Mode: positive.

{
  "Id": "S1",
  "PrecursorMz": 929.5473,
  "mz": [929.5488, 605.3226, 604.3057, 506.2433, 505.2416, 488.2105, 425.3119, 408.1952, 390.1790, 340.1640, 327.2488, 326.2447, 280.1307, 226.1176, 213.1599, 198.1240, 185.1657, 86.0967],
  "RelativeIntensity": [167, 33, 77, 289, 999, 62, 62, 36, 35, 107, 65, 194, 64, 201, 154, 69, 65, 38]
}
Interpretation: Likely formula C45H72N10O11 ([M+H]+, ion C45H73N10O11+). tR 3.9 min.
Fragment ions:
- 198.1240 C9H16N3O2+
- 213.1599 C11H21N2O2+
- 226.1176 C10H16N3O3+
- 280.1307 C14H14N7+
- 340.1640 C19H22N3O3+
- 929.5488 C45H73N10O11+ (precursor)

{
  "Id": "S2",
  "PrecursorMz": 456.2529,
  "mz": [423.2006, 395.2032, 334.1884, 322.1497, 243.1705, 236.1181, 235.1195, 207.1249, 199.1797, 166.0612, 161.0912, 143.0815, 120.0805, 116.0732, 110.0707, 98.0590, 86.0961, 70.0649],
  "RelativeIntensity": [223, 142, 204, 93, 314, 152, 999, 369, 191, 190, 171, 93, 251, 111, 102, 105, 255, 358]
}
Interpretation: Fragments with one fitting formula: 161.0912 C6H13N2O3+, 143.0815 C6H11N2O2+, 120.0805 C8H10N+, 110.0707 C5H8N3+, 86.0961 C5H12N+, 70.0649 C4H8N+. Tentative formulas, best first: C22H38N3O5S+, score 0.09. tR 3.9 min.

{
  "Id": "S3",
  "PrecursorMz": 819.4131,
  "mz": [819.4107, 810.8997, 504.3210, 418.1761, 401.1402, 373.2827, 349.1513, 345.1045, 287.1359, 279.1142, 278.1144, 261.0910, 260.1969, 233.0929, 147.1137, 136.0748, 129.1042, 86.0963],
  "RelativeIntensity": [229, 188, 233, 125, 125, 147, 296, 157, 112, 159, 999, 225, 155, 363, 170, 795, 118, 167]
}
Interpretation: Fragments with one fitting formula: 86.0963 C5H12N+. tR 3.8 min.

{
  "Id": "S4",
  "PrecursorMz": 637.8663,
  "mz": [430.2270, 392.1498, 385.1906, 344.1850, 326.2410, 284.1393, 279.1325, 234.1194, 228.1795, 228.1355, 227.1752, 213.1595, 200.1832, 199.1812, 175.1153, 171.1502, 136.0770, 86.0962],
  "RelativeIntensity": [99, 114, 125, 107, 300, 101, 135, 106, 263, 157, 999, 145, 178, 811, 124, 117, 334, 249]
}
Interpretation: Fragments with one fitting formula: 86.0962 C5H12N+. tR 3.9 min.

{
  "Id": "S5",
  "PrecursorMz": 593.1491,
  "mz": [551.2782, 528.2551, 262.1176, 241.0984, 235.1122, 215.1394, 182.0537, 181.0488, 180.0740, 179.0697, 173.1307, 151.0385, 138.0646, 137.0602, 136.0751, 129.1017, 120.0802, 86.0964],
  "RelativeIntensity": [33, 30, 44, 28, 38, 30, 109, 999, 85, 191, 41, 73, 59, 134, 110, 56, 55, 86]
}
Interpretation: Ion formula probably C27H29O15+. This scan alone may not settle the call. tR 3.8 min.
Fragment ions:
- 137.0602 C8H9O2+
- 151.0385 C8H7O3+
- 179.0697 C10H11O3+
- 181.0488 C9H9O4+

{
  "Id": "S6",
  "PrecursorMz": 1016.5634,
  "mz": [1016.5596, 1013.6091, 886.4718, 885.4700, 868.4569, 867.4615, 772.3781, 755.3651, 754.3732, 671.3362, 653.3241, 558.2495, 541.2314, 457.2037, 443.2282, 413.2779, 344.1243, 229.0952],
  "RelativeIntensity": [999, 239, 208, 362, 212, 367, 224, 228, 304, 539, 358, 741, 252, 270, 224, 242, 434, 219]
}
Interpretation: Ion formula probably C44H78N11O16+. tR 3.9 min.
Fragment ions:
- 229.0952 C11H11N5O+•
- 772.3781 C27H54N11O15+
- 886.4718 C40H68N7O15+
- 1016.5596 C44H78N11O16+ (precursor)

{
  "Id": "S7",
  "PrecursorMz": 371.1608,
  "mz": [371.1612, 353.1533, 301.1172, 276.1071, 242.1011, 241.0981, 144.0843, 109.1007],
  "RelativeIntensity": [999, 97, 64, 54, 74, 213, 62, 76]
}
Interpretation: Ion formula probably C15H28N2NaO5S+. tR 3.8 min.
Fragment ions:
- 109.1007 C8H13+
- 144.0843 C7H14NS+
- 241.0981 C9H18N2NaO2S+
- 371.1612 C15H28N2NaO5S+ (precursor)

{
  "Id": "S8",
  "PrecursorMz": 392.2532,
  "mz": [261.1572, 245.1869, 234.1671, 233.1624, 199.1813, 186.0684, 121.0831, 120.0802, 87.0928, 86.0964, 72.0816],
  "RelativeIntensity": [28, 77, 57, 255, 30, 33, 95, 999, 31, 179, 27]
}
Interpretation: Tentatively Phe-Leu-Ile, CCC(C)C(NC(=O)C(CC(C)C)NC(=O)C(N)Cc1ccccc1)C(=O)O or a related isomer (C21H33N3O4, [M+H]+). Likely class: Polypeptides. tR 3.9 min.
Fragment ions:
- 86.0964 C5H12N+
- 120.0802 C8H10N+

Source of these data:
Organism or sample type: Acinonyx jubatus
MS platform: maXis
Preparation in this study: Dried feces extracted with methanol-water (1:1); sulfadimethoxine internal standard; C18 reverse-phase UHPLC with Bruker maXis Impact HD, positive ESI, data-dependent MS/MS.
Health: unhealthy
Material: feces
Method: C18 positive ESI maXis
Time: Day 24
Title: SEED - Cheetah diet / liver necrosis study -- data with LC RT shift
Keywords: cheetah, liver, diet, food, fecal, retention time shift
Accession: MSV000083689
